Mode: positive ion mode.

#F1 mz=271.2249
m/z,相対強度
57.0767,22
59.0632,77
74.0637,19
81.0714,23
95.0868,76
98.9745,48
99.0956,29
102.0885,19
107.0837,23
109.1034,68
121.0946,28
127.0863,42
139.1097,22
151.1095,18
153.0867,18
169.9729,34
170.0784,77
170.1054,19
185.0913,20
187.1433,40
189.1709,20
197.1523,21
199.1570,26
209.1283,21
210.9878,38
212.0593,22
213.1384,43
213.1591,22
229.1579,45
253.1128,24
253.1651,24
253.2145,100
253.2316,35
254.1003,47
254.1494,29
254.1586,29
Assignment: Neutral losses: H2O to 253.2145. Formula: undetermined. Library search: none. RT = 1.8 min

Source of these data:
Method: positive mode QTOF
Run type: standard
Material: lipid standards
Dataset: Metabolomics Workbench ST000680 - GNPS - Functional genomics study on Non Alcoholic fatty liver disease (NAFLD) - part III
